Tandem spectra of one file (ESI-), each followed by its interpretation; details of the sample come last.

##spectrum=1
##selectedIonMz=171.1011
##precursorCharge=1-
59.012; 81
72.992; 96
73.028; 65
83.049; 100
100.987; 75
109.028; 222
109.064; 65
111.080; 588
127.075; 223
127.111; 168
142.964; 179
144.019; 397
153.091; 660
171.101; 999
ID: Neutral losses: H2O to 153.091, CO2 to 127.111, C2H4O2 to 111.080. Low-mass fragments fit 73.028 C3H5O2-, 72.992 C2HO3-, 59.012 C2H3O2-. Formula: undetermined. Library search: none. Retention time: 3.2 min. Energy setting: 35.

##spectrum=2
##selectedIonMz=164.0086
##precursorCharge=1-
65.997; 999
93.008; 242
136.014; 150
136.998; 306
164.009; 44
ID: Likely magnesium adduct ion: MgC5H4N2O3-. Retention time: 3.2 min. Energy setting: 35.

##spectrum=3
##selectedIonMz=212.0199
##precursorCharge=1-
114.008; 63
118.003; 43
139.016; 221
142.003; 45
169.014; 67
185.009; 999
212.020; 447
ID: Neutral losses: HCN to 185.009. Formula candidates: C8H6NO6-, score 0.95. Top candidate: [M-H]- of C8H7NO6. If C8H6NO6-: peaks explained: 185.009 C7H5O6-, 169.014 C7H5O5-. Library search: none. Retention time: 3.2 min. Energy setting: 35.

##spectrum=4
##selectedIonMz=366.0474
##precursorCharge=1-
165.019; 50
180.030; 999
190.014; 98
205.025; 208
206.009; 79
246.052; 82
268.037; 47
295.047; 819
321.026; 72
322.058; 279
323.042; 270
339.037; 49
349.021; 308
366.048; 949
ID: Neutral losses: NH3 to 349.021, HNCO to 323.042, CO2 to 322.058. Formula candidates: C15H13ClN3O6-, score 0.13. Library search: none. Retention time: 3.3 min. Energy setting: 35.

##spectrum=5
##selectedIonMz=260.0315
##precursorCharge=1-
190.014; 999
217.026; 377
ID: Neutral losses: HNCO to 217.026. Formula candidates: C9H11NO6P-, score 0.69. Top candidate: [M-H]- of C9H12NO6P. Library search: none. Retention time: 3.3 min. Energy setting: 35.

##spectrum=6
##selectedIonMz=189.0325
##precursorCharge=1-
59.012; 107 [C2H3O2-]
70.028; 104 [C3H4NO-]
71.012; 141 [C3H3O2-]
73.028; 488 [C3H5O2-]
74.023; 499 [C2H4NO2-]
83.049; 143 [C5H7O-]
87.007; 195 [C3H3O3-]
96.031; 130
99.044; 387 [C5H7O2-]
99.055; 303
109.064; 77
111.055; 383 [C5H7N2O-]
143.045; 994
155.045; 999
ID: Likely formula C6H10N2O3S ([M-H]-, ion C6H9N2O3S-). Retention time: 3.3 min. Energy setting: 35.
Chance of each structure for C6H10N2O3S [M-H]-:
- 2-[[(4R)-1,3-thiazolidine-4-carbonyl]amino]acetic acid, O=C(O)CNC(=O)C1CSCN1 (in silico) 0.23
- none of these 0.77

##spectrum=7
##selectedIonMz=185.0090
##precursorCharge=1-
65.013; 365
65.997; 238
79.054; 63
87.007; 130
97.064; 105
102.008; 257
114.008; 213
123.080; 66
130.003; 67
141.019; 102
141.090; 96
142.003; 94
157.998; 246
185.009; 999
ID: Neutral losses: HCN to 157.998, HNCO to 142.003, CO2 to 141.019. Low-mass fragments fit 87.007 C3H3O3-. Formula: undetermined. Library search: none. Retention time: 3.4 min. Energy setting: 35.

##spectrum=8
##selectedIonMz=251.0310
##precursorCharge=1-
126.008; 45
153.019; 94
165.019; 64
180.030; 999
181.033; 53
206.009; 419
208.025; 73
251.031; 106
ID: Neutral losses: CH3NO to 206.009. Formula candidates: C10H7N2O6-, score 0.82. If C10H7N2O6-: fragments: 208.025 C9H6NO5-, 180.030 C8H6NO4-, 165.019 C8H5O4-, 153.019 C7H5O4-. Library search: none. Retention time: 3.4 min. Energy setting: 35.

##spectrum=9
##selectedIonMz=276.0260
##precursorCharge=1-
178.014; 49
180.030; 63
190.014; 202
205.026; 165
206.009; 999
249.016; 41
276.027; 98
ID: Formula candidates: C9H11NO7P-, score 0.78. Top candidate: [M-H]- of C9H12NO7P. If C9H11NO7P-: assigned ions: 249.016 C8H10O7P-, 205.026 C7H10O5P-, 180.030 C8H6NO4-. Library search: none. Retention time: 3.5 min. Energy setting: 35.

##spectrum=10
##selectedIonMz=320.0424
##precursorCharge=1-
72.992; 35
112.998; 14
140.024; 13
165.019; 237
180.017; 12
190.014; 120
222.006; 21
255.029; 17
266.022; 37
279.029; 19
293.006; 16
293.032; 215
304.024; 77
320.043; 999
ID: Neutral losses: HCN to 293.032. Low-mass fragments fit 72.992 C2HO3-. Formula candidates: C14H11ClN3O4-, score 0.10. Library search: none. Retention time: 3.6 min. Energy setting: 35.

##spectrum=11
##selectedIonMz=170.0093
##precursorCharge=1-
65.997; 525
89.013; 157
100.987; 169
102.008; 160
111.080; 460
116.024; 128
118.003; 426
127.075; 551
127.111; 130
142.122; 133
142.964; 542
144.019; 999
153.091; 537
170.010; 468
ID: Formula: undetermined. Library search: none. Retention time: 3.6 min. Energy setting: 35.

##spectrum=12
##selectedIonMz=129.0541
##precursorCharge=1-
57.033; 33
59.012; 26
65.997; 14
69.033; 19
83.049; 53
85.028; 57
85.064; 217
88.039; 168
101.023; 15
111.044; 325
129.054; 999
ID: Neutral losses: H2O to 111.044, CO2 to 85.064, CH2O2 to 83.049. Low-mass fragments fit 88.039 C3H6NO2-, 59.012 C2H3O2-, 57.033 C3H5O-. Formula: undetermined. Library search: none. Retention time: 3.7 min. Energy setting: 35.

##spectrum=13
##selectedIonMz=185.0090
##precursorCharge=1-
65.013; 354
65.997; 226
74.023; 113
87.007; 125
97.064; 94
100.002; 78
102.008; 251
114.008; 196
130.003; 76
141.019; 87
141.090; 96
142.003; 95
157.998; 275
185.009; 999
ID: Neutral losses: HCN to 157.998, HNCO to 142.003, CO2 to 141.019. Low-mass fragments fit 87.007 C3H3O3-. Formula: undetermined. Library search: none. Retention time: 3.8 min. Energy setting: 35.

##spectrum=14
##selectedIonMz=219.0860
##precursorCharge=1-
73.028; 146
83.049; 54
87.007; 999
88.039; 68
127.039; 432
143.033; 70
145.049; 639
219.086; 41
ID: Neutral losses: C6H10O4 to 73.028. Low-mass fragments fit 88.039 C3H6NO2-, 87.007 C3H3O3-, 73.028 C3H5O2-. Formula: undetermined. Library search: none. Retention time: 3.8 min. Energy setting: 35.

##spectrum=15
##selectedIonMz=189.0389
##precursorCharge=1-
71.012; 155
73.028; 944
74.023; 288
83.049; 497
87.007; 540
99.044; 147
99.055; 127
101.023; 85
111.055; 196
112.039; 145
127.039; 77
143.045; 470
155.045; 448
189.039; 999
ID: Formula candidates: C7H9O6-, score 0.93. If C7H9O6-: fragment formulas: 127.039 C6H7O3-, 101.023 C4H5O3-, 99.044 C5H7O2-, 87.007 C3H3O3-, 83.049 C5H7O-, 73.028 C3H5O2-, 71.012 C3H3O2-. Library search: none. Retention time: 3.8 min. Energy setting: 35.

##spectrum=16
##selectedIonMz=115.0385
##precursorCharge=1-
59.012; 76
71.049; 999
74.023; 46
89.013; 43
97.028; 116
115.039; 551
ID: Neutral losses: H2O to 97.028, CO2 to 71.049. Low-mass fragments fit 59.012 C2H3O2-. Formula: undetermined. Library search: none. Retention time: 3.8 min. Energy setting: 35.

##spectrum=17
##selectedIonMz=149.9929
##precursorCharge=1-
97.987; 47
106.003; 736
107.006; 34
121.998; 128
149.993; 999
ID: Neutral losses: CO to 121.998, CO2 to 106.003. Formula: undetermined. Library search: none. Retention time: 3.9 min. Energy setting: 35.

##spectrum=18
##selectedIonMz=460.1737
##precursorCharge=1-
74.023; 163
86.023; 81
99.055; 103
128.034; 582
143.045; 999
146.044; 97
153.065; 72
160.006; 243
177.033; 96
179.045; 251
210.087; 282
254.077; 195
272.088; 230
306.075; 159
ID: Low-mass fragments fit 86.023 C3H4NO2-, 74.023 C2H4NO2-. Commonly read as 74.023 (glycinate), though other structures fit. Formula: undetermined. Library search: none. Retention time: 3.9 min. Energy setting: 35.

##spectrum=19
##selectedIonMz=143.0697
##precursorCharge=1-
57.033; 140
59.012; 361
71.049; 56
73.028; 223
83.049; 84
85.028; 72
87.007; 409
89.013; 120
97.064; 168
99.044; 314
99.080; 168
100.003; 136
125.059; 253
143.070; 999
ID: Neutral losses: H2O to 125.059, CO2 to 99.080, CH2O2 to 97.064, C4H8 to 87.007. Formula candidates: C7H11O3-, score 0.94. If C7H11O3-: fragment formulas: 125.059 C7H9O2-, 99.080 C6H11O-, 99.044 C5H7O2-, 97.064 C6H9O-, 87.007 C3H3O3-, 85.028 C4H5O2-, 83.049 C5H7O-, 73.028 C3H5O2-, 71.049 C4H7O-, 59.012 C2H3O2-, 57.033 C3H5O-. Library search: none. The spectrum may be mixed. Retention time: 3.9 min. Energy setting: 35.

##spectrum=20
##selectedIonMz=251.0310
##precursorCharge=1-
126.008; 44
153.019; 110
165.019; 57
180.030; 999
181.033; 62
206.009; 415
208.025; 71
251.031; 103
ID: Neutral losses: CH3NO to 206.009. Formula candidates: C10H7N2O6-, score 0.83. If C10H7N2O6-: assigned ions: 208.025 C9H6NO5-, 180.030 C8H6NO4-, 165.019 C8H5O4-, 153.019 C7H5O4-. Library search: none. Retention time: 4.0 min. Energy setting: 35.

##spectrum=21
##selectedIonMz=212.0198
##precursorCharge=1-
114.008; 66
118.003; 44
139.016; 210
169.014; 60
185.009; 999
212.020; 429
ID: Neutral losses: HCN to 185.009. Formula candidates: C8H6NO6-, score 0.96. If C8H6NO6-: fragment formulas: 185.009 C7H5O6-, 169.014 C7H5O5-. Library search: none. Retention time: 4.0 min. Energy setting: 35.

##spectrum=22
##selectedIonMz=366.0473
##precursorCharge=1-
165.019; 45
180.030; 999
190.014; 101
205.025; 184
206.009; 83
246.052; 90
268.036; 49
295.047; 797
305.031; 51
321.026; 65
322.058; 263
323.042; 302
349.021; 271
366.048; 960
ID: Neutral losses: NH3 to 349.021, HNCO to 323.042, CO2 to 322.058, C6H8O6 to 190.014. Formula candidates: C15H13ClN3O6-, score 0.14. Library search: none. Retention time: 4.0 min. Energy setting: 35.

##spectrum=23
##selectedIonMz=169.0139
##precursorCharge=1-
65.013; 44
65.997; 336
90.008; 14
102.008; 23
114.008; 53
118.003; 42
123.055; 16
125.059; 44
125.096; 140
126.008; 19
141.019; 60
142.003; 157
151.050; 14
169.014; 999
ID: Likely magnesium adduct ion: MgC7H3N3O-. Retention time: 4.0 min. Energy setting: 35.

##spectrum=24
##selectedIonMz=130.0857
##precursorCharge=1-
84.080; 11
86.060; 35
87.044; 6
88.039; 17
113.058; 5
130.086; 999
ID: Neutral losses: C3H6 to 88.039, CH2O2 to 84.080. Formula candidates: C6H12NO2-, score 0.77. If C6H12NO2-: fragments: 88.039 C3H6NO2-, 87.044 C4H7O2-, 86.060 C4H8NO-, 84.080 C5H10N-. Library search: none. Retention time: 4.1 min. Energy setting: 35.

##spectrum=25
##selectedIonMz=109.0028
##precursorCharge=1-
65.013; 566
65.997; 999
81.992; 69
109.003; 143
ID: Neutral losses: HNCO to 65.997, CO2 to 65.013. Formula: undetermined. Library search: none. Retention time: 4.1 min. Energy setting: 35.

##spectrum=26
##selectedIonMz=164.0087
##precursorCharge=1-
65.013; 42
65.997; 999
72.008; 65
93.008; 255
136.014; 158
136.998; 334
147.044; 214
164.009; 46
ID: Likely magnesium adduct ion: MgC5H4N2O3-. Retention time: 4.1 min. Energy setting: 35.

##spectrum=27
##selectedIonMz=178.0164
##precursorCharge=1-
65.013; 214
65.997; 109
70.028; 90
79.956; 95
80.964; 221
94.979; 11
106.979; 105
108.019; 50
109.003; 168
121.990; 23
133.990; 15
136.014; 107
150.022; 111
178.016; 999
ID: Neutral losses: CO to 150.022. Low-mass fragments fit 70.028 C3H4NO-. Formula: undetermined. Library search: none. Retention time: 4.1 min. Energy setting: 35.

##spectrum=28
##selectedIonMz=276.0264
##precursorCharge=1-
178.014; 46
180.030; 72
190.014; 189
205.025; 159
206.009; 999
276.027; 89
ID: Formula candidates: C9H11NO7P-, score 0.74. Top candidate: [M-H]- of C9H12NO7P. If C9H11NO7P-: fragments: 205.025 C7H10O5P-, 180.030 C8H6NO4-. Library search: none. Retention time: 4.2 min. Energy setting: 35.

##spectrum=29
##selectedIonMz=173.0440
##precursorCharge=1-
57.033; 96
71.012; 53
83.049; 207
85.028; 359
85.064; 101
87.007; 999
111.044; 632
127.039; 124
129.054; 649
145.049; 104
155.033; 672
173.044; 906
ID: Neutral losses: H2O to 155.033, CO to 145.049, CO2 to 129.054, CH2O2 to 127.039. Formula candidates: C7H9O5-, score 0.90. If C7H9O5-: fragment formulas: 155.033 C7H7O4-, 145.049 C6H9O4-, 129.054 C6H9O3-, 127.039 C6H7O3-, 111.044 C6H7O2-, 87.007 C3H3O3-, 85.064 C5H9O-, 85.028 C4H5O2-, 83.049 C5H7O-, 71.012 C3H3O2-, 57.033 C3H5O-. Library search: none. Retention time: 4.2 min. Energy setting: 35.

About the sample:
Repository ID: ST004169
